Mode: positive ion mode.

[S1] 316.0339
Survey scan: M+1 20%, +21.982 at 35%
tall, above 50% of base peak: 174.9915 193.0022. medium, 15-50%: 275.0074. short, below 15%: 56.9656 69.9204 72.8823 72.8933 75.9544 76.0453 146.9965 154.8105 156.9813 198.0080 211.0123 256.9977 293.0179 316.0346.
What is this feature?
Probably not a sample metabolite as such: calcium adduct ion, CaC10H14NO8+. It comes off at 12.9 min. Energy setting: 35.

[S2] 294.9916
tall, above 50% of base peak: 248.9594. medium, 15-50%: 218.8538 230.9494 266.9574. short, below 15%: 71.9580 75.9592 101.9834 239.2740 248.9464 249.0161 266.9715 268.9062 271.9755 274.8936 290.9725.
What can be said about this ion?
Reads as inorganic or metal-containing ion. It comes off at 13.1 min. Energy setting: 35.

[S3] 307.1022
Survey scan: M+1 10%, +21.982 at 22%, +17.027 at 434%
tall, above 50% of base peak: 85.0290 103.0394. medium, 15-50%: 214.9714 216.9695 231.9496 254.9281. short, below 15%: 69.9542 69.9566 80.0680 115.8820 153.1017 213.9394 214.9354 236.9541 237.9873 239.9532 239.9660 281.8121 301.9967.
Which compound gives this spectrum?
Tentative composition C12H19O9+. It comes off at 13.4 min. Energy setting: 35.
Annotated peaks: 85.0290 = C4H5O2+; 103.0394 = C4H7O3+

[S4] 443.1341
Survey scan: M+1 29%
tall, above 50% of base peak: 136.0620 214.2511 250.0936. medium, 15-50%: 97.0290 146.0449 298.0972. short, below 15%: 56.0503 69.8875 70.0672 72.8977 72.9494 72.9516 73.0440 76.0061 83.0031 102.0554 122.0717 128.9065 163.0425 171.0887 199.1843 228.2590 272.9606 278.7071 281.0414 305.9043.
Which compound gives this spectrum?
Tentative composition C16H23N6O7S+. It comes off at 12.7 min. Energy setting: 35.
Candidates, with the chance of each: Cx-SAM, Nc1ncnc2c1ncn2C1OC(C[S+](CCC(N)C(=O)O)CC(=O)O)C(O)C1O as [M]+ (0.30); C[S+](CCC(NC(=O)O)C(=O)O)CC1OC(n2cnc3c(N)ncnc32)C(O)C1O as [M]+ (0.24); Nc1ncnc2c1ncn2C1OC(COS(=O)(=O)NC(=O)C2CCCC2)C(O)C1O as [M+H]+ (0.15); CC(C)C=CC(=O)NS(=O)(=O)OCC1OC(n2cnc3c(N)ncnc32)C(O)C1O as [M+H]+ (0.06); none of these (0.25)
Annotated peaks: 56.0503 = C3H6N+; 97.0290 = C5H5O2+; 102.0554 = C4H8NO2+; 122.0717 = C6H8N3+; 136.0620 = C5H6N5+; 146.0449 = C5H8NO4+; 163.0425 = C6H11O3S+; 171.0887 = C6H11N4O2+; 281.0414 = C11H9N2O7+

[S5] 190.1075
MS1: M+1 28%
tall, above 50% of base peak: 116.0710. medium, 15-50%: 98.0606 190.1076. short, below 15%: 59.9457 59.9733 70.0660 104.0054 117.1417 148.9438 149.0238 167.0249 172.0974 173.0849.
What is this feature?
Fragments with one fitting formula: 116.0710 C5H10NO2+, 98.0606 C5H8NO+. It comes off at 13.5 min. Energy setting: 35.

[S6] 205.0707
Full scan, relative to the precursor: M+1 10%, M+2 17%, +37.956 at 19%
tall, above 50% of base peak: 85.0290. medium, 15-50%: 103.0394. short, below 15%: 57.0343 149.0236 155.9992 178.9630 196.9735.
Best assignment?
Tentative composition C8H13O6+. It comes off at 13.4 min. Energy setting: 35.
Annotated peaks: 85.0290 = C4H5O2+; 103.0394 = C4H7O3+

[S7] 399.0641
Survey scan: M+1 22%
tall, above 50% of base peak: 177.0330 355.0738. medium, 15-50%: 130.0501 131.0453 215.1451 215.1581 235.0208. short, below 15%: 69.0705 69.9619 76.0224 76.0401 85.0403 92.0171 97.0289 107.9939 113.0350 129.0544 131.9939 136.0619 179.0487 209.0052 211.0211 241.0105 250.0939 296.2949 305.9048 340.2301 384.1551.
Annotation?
Fragments with one fitting formula: 136.0619 C5H6N5+, 130.0501 C5H8NO3+, 113.0350 C4H5N2O2+, 97.0289 C5H5O2+, 85.0403 C3H5N2O+. It comes off at 12.4 min. Energy setting: 35.

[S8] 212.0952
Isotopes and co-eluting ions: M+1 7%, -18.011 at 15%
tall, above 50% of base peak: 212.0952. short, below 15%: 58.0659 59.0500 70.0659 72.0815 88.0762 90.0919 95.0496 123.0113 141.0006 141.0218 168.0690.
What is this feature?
The ion is C7H18NO4S+. Likely class: Organic sulfonic acids and derivatives. It comes off at 13.7 min. Energy setting: 35.
Candidates for C7H17NO4S [M+H]+, with the chance of each: C[N+](C)(CCO)CCCS(=O)(=O)[O-] (0.30); none of these (0.70)
Annotated peaks: 58.0659 = C3H8N+; 59.0500 = C3H7O+; 70.0659 = C4H8N+; 72.0815 = C4H10N+; 88.0762 = C4H10NO+; 90.0919 = C4H12NO+; 95.0496 = C6H7O+; 123.0113 = C3H7O3S+ loss of C4H11NO; 141.0218 = C3H9O4S+ loss of C4H9N; 168.0690 = C5H14NO3S+ loss of C2H4O; 212.0952 = C7H18NO4S+ precursor

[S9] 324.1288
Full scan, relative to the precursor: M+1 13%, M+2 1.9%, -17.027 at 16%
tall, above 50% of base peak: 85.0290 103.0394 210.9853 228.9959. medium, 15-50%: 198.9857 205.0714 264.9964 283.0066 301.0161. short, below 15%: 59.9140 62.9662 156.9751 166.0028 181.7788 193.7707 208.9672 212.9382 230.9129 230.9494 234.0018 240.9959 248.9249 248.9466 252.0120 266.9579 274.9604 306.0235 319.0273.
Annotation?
Fragments with one fitting formula: 103.0394 C4H7O3+, 85.0290 C4H5O2+. It comes off at 13.5 min. Energy setting: 35.

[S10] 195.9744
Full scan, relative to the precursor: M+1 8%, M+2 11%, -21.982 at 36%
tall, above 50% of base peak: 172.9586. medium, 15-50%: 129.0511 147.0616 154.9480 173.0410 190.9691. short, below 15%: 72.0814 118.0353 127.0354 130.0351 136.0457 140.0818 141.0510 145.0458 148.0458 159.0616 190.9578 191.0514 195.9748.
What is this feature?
Reads as inorganic or metal-containing ion. It comes off at 12.0 min. Energy setting: 35.

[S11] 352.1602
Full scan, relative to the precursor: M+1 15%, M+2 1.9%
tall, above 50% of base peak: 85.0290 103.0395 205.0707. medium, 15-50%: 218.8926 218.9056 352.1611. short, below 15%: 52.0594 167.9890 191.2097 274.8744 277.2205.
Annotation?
Fragments with one fitting formula: 103.0395 C4H7O3+, 85.0290 C4H5O2+. It comes off at 13.4 min. Energy setting: 35.

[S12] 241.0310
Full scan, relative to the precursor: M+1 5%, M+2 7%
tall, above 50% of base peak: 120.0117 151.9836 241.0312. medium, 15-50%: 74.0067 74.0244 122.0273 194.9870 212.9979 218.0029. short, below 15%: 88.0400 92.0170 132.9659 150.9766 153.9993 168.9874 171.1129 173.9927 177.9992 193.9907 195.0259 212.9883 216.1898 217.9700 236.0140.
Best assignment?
[M+H]+ of C6H12N2O4S2; probably Cystine, NC(CSSCC(N)C(=O)O)C(=O)O or a near isomer. Likely class: Carboxylic acids and derivatives. It comes off at 13.2 min. Energy setting: 35.
Candidates for C6H12N2O4S2 [M+H]+, with the chance of each: Cystine, NC(CSSCC(N)C(=O)O)C(=O)O (0.44); none of these (0.56)
Annotated peaks: 74.0067 = C2H4NS+; 74.0244 = C2H4NO2+; 120.0117 = C3H6NO2S+; 122.0273 = C3H8NO2S+; 151.9836 = C3H6NO2S2+ loss of C3H7NO2; 153.9993 = C3H8NO2S2+ loss of C3H5NO2; 177.9992 = C5H8NO2S2+ loss of CH5NO2; 195.0259 = C5H11N2O2S2+ loss of CH2O2; 241.0312 = C6H13N2O4S2+ precursor

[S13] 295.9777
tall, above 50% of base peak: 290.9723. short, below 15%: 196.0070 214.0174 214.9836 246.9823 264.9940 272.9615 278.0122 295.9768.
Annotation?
Reads as inorganic or metal-containing ion. It comes off at 12.8 min. Energy setting: 35.

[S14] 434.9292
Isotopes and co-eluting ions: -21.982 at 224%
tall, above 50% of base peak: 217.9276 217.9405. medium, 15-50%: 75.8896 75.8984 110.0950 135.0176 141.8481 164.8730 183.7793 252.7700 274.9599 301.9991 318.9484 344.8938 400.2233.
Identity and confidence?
Reads as inorganic or metal-containing ion. It comes off at 13.5 min. Energy setting: 35.

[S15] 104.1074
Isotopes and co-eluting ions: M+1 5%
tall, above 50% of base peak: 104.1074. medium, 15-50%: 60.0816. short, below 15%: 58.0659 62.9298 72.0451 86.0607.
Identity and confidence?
[M]+ of C5H14NO, probably Choline, C[N+](C)(C)CCO. Likely class: Organonitrogen compounds. A better scan would help confirm this. It comes off at 13.2 min. Energy setting: 35.
Candidates for C5H14NO [M]+, with the chance of each: Choline, C[N+](C)(C)CCO (0.85); none of these (0.15)
Annotated peaks: 58.0659 = C3H8N+ dimethyliminium; 60.0816 = C3H10N+ protonated trimethylamine; 104.1074 = C5H14NO+ precursor

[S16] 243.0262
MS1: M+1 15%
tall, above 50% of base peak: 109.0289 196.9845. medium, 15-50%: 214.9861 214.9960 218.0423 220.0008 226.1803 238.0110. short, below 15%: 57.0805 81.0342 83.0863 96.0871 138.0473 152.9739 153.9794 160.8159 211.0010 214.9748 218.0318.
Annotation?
Losses from the precursor: C2H4 to 214.9960, C2H6O to 196.9845. Fragments with one fitting formula: 109.0289 C6H5O2+. It comes off at 13.6 min. Energy setting: 35.

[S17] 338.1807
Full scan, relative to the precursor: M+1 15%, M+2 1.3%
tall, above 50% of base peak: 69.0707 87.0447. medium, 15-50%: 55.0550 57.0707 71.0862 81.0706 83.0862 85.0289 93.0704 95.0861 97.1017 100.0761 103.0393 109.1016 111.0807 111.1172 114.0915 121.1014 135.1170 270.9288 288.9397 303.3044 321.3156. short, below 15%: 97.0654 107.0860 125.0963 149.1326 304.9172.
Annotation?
Tentative composition C14H28NO8+. The call may need more than this one scan. It comes off at 13.3 min. Energy setting: 35.
Candidates for C14H24O8 [M+NH4]+, with the chance of each: C=CC(=O)OCCOCCOCCOCCOCCC(=O)O (0.47); none of these (0.53)
Annotated peaks: 55.0550 = C4H7+; 57.0707 = C4H9+; 69.0707 = C5H9+; 71.0862 = C5H11+; 81.0706 = C6H9+; 83.0862 = C6H11+; 85.0289 = C4H5O2+; 87.0447 = C4H7O2+; 93.0704 = C7H9+; 95.0861 = C7H11+; 97.0654 = C6H9O+; 97.1017 = C7H13+; 103.0393 = C4H7O3+; 107.0860 = C8H11+; 109.1016 = C8H13+; 111.0807 = C7H11O+; 111.1172 = C8H15+; 121.1014 = C9H13+; 125.0963 = C8H13O+; 135.1170 = C10H15+; 149.1326 = C11H17+

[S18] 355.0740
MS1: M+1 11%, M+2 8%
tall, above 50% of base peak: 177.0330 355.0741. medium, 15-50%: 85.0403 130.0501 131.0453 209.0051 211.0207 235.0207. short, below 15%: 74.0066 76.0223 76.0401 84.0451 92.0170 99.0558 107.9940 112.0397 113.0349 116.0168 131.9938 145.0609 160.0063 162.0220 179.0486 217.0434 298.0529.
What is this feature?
[M+H]+ of C10H18N4O6S2; probably Cys-Gly disulfide, NC(CSSCC(N)C(=O)NCC(=O)O)C(=O)NCC(=O)O or a near isomer. Likely class: Carboxylic acids and derivatives. It comes off at 12.3 min. Energy setting: 35.
Candidates for C10H18N4O6S2 [M+H]+, with the chance of each: Cys-Gly disulfide, NC(CSSCC(N)C(=O)NCC(=O)O)C(=O)NCC(=O)O (0.74); none of these (0.26)
Annotated peaks: 76.0223 = C2H6NS+; 76.0401 = C2H6NO2+; 85.0403 = C3H5N2O+; 92.0170 = C2H6NOS+; 112.0397 = C5H6NO2+; 113.0349 = C4H5N2O2+; 130.0501 = C5H8NO3+; 131.0453 = C4H7N2O3+; 145.0609 = C5H9N2O3+; 162.0220 = C5H8NO3S+; 177.0330 = C5H9N2O3S+; 179.0486 = C5H11N2O3S+; 209.0051 = C5H9N2O3S2+; 211.0207 = C5H11N2O3S2+; 235.0207 = C7H11N2O3S2+; 355.0741 = C10H19N4O6S2+ precursor

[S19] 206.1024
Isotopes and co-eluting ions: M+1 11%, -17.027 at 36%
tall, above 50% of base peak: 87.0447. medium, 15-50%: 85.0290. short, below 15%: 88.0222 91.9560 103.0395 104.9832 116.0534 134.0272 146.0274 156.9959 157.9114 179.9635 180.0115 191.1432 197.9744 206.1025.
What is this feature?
Tentative composition C8H16NO5+. The call may need more than this one scan. It comes off at 13.2 min. Energy setting: 35.
Annotated peaks: 85.0290 = C4H5O2+; 87.0447 = C4H7O2+; 103.0395 = C4H7O3+; 206.1025 = C8H16NO5+ precursor

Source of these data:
Instrument: Q Exactive
Sample: method: HILIC positive mode DDA; material: standard mix of compounds in water; run type: standard; sample source: Standards; chromatography: HILIC; SeQuant ZIC- pHILIC (150 x 2.1mm,5um)
Title: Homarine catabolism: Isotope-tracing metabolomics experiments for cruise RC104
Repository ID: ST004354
